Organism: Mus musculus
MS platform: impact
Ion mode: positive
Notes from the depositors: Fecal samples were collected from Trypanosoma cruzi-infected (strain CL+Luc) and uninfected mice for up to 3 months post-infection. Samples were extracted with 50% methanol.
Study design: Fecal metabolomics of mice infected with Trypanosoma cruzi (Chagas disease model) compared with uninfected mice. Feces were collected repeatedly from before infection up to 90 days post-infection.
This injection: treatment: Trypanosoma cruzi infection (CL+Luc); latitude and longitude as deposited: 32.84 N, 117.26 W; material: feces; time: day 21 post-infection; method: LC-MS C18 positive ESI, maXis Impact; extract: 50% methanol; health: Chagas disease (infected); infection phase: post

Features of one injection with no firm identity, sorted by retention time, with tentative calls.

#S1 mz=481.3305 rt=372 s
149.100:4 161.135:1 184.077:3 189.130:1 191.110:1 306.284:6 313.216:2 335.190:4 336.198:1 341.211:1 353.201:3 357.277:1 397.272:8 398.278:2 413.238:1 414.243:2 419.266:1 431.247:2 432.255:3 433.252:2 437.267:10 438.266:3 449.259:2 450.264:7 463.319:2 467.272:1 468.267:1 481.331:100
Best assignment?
Mass differences fit H2O to 463.319.

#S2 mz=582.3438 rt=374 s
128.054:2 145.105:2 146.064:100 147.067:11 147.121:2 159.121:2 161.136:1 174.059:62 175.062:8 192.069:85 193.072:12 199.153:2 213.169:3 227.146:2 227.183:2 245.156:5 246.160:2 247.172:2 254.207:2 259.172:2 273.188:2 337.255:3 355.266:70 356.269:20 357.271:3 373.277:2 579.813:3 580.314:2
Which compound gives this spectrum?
Composition C34H48NO7+; not identified further. A better scan would help confirm this. Some main peaks are unassigned, so the spectrum may be mixed.

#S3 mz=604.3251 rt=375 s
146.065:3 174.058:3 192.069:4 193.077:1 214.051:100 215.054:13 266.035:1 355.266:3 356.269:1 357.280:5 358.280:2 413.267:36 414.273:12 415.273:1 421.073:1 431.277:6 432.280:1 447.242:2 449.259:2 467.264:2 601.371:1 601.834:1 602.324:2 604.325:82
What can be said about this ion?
Ion formula probably C34H47NNaO7+.
Candidates for C34H47NO7 [M+Na]+, with the chance of each: CC(CCC(=O)O)C1CCC2C3C(O)CC4CC(OC(=O)CC5C(=O)Nc6ccccc65)CCC4(C)C3CC(O)C12C (in silico), p=0.23 | none of these, p=0.77

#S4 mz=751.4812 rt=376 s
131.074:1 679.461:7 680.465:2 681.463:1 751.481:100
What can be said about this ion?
Ion formula probably C36H72NaO14+. This ion alone may not settle the call.

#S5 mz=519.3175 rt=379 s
86.101:4 104.112:1 125.004:5 131.075:4 184.077:100[C12H10NO+] 185.079:4 186.082:1 201.099:2 337.277:1 413.243:2 431.248:7[C24H36N2O3P+] 432.256:1 447.244:2 449.259:18[C24H38N2O4P+] 450.262:5 467.269:9[C24H40N2O5P+] 468.276:2 483.305:10[C25H44N2O5P+] 483.806:7 484.308:2 516.371:2 517.355:8 517.381:7 519.317:34[C25H48N2O7P+ (precursor)]
Which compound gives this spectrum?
Ion formula probably C25H48N2O7P+. This ion alone may not settle the call.

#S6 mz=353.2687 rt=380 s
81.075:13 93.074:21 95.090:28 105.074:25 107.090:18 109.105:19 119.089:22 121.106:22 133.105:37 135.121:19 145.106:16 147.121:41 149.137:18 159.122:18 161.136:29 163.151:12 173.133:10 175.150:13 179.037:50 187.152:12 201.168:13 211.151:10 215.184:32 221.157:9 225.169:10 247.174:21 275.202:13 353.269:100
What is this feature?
Ion formula probably C21H37O4+. A better scan would help confirm this. Some main peaks are unassigned, so the spectrum may be mixed.

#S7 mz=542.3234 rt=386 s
86.102:10 104.111:29 107.090:5 120.084:6 146.987:21 161.138:4 166.091:18 184.078:11[C12H10NO+] 211.150:4[C16H19+] 229.164:4 321.266:6 337.278:8[C21H37O3+] 339.271:11 340.274:4 421.126:6 431.247:5 451.487:5 483.249:100[C23H41NaO7P+] 484.252:23 485.257:4 499.240:4 504.347:11 505.341:8 517.248:6 521.311:5 539.292:4 540.316:4 542.324:27[C26H50NNaO7P+ (precursor)]
What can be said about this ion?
A weak lead: LPC 18:2, C26H50NO7P, [M+Na]+.

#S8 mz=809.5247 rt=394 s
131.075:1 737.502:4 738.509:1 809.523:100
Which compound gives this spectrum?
Ion formula probably C39H78NaO15+. This ion alone may not settle the call.

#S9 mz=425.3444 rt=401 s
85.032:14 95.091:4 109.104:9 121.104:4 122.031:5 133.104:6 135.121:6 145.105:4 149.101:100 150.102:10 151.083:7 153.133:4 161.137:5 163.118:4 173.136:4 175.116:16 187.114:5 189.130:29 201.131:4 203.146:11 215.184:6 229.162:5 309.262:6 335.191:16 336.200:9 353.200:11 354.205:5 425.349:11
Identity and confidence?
Ion formula probably C29H45O2+. Some main peaks are unassigned, so the spectrum may be mixed.

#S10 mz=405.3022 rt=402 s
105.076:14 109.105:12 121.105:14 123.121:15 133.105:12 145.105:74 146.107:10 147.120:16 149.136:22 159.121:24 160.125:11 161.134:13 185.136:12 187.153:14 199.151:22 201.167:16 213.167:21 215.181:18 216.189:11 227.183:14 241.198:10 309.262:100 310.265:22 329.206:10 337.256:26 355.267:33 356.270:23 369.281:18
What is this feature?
Tentatively methyl (3alpha)-3-hydroxy-12-oxocholan-24-oate, COC(=O)CCC(C)C1CCC2C3CCC4CC(O)CCC4(C)C3CC(=O)C12C (C25H40O4, [M+H]+).

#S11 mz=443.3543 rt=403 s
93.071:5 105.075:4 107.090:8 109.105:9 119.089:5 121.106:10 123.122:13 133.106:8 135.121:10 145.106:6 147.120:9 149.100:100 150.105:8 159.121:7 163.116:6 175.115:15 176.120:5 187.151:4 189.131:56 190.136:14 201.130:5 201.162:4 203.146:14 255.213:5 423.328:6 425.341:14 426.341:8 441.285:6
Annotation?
Composition C29H47O3+; not identified further. A better scan would help confirm this. Some main peaks are unassigned, so the spectrum may be mixed.

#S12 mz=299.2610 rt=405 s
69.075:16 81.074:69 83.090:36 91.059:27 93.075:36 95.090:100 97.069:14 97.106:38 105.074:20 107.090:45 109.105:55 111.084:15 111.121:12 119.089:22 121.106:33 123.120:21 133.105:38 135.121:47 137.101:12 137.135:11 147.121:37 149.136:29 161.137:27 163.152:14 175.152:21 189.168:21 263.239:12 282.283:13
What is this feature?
Composition C18H35O3+; not identified further. A better scan would help confirm this. Some main peaks are unassigned, so the spectrum may be mixed.

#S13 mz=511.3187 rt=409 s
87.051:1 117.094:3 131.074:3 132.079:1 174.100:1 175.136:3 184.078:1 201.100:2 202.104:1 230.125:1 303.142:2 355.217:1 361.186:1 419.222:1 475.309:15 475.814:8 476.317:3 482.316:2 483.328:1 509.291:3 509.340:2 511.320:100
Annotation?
Ion formula probably C26H49NaO6P+. This ion alone may not settle the call.

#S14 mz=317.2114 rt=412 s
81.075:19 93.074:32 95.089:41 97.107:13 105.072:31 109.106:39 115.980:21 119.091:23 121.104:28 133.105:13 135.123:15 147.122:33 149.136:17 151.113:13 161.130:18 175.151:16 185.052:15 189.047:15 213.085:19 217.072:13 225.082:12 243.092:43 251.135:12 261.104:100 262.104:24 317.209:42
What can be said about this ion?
Ion formula probably C20H29O3+. A better scan would help confirm this. Some main peaks are unassigned, so the spectrum may be mixed.

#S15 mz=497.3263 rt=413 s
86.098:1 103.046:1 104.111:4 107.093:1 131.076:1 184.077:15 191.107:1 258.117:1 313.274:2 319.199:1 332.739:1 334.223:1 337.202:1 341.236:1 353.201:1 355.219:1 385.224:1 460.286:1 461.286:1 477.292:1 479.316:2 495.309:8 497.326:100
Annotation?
Ion formula probably C29H46NaO5+. A better scan would help confirm this.

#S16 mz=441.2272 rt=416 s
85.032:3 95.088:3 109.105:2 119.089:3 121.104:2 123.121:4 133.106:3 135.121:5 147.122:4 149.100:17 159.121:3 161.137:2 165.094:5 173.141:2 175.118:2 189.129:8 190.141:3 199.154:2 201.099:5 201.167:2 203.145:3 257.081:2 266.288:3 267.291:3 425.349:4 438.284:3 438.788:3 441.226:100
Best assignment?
Composition C24H34NaO6+; not identified further. A better scan would help confirm this.

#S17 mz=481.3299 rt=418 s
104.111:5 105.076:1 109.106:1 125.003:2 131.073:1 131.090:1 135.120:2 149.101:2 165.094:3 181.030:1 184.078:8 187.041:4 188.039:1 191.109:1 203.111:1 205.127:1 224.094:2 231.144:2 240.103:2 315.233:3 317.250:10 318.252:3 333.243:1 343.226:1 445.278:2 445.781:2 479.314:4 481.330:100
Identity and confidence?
No annotation.

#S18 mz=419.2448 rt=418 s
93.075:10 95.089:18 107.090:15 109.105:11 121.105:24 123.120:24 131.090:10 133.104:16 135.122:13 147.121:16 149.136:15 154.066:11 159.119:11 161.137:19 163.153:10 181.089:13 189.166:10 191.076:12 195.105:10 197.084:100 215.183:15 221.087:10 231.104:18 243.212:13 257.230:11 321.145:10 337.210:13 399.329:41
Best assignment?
Ion formula probably C24H35O6+. A better scan would help confirm this. Some main peaks are unassigned, so the spectrum may be mixed.

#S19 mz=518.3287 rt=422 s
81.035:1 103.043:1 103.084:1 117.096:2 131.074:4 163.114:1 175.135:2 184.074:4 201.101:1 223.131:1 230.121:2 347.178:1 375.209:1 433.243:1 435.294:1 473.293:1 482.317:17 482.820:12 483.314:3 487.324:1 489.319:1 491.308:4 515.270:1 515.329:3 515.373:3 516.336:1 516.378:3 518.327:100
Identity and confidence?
Ion formula probably C26H49NO7P+. A better scan would help confirm this.
